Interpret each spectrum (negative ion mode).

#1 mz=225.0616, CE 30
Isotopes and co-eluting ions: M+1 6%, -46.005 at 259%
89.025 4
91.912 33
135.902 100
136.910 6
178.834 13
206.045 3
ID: Ion formula probably C7H13O8-. Some main peaks are unassigned, so the spectrum may be mixed. Retention 0.2 min.

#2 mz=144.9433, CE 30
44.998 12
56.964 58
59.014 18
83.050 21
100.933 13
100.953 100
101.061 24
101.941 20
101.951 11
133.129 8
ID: Neutral losses: CO2 to 100.953. No confident formula. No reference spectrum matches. The spectrum may be mixed. Retention 0.5 min.

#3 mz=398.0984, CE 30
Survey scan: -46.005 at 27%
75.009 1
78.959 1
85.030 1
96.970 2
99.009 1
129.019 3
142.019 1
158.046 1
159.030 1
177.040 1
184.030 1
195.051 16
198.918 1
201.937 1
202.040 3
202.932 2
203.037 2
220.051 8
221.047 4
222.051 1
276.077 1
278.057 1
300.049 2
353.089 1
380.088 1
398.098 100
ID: Low-mass fragments fit 129.019 C5H5O4-, 99.009 C4H3O3-, 85.030 C4H5O2-, 75.009 C2H3O3-. No confident formula. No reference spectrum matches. Retention 0.7 min.

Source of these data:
Source: Lacticaseibacillus casei
Mass spectrometer: Thermo Orbitrap Exploris 120
Preparation in this study: Cells grown overnight in MRS, treated with 1.5 mM H2O2 for 2 h at 37 C, washed, pelleted. UPLC (HSS T3 reversed phase) with Orbitrap Exploris 120, positive and negative modes, DDA.
Treatment: hydrogen peroxide oxidative stress
Medium: MRS
Genotype: evolved strain
Dose: 1.5 mM
Method: negative ion mode, reversed phase
Material: bacterial cells
Time: 2 hours
Data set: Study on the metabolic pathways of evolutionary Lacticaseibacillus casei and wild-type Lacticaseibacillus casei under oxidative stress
